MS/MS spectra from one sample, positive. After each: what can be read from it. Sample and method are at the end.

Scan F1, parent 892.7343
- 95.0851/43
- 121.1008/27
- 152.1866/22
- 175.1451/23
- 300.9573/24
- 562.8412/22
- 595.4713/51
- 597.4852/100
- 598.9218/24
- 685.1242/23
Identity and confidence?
Composition C57H98NO6+; not identified further. Retention time: 25.7 min.

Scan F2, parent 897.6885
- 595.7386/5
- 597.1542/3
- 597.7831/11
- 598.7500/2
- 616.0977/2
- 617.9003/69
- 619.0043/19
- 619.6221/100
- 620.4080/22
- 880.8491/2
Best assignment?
Composition C57H94NaO6+; not identified further. A better scan would help confirm this. Retention time: 25.8 min.

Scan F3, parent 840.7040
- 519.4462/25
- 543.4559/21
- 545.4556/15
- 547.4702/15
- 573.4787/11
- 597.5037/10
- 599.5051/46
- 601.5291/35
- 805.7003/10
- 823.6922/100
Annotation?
Tentative composition C53H94NO6+. A better scan would help confirm this. Retention time: 25.8 min.

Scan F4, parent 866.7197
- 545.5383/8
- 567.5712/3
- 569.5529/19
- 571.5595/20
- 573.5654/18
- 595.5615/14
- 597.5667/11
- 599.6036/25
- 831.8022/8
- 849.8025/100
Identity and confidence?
Tentative composition C55H96NO6+. Much of the strong signal is not assigned to this ion. Retention time: 25.9 min.

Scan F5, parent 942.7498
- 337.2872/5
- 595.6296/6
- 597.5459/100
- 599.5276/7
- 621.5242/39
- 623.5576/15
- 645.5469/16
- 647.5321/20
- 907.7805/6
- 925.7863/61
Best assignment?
Composition C61H100NO6+; not identified further. Class: Glycerolipids. A better scan would help confirm this. Retention time: 25.9 min.
Assigned peaks: 337.2872: C25H37+; 597.5459: C40H71NO2+•; 621.5242: C42H69O3+; 623.5576: C39H75O5+; 645.5469: C44H71NO2+•

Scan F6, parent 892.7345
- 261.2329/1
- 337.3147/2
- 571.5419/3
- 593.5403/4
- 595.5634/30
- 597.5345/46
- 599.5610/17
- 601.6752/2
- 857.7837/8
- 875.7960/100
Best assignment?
Tentative composition C57H98NO6+. Much of the strong signal is not assigned to this ion. Retention time: 25.9 min.

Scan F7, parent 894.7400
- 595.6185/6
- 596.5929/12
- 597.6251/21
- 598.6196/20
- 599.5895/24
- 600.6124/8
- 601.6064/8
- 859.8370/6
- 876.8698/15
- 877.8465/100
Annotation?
Tentative composition C57H98NO6+. The selected precursor is its M+2 isotope peak. Retention time: 25.9 min.

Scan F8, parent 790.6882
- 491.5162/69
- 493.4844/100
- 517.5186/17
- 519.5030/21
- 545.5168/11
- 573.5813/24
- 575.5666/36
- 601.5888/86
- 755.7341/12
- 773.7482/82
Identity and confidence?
Composition C49H92NO6+; not identified further. A better scan would help confirm this. Retention time: 26.0 min.
Assigned peaks: 491.5162: C34H67O+; 545.5168: C36H67NO2+•; 601.5888: C41H77O2+

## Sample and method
Species: Homo sapiens
Acquired on: LTQ Velos ETD
Study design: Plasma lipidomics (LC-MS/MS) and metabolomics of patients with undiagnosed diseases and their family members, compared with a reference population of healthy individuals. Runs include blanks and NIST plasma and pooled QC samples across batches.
Method: LC-MS/MS lipidomics, positive mode
Clinical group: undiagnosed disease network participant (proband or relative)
Material: blood plasma
Dataset: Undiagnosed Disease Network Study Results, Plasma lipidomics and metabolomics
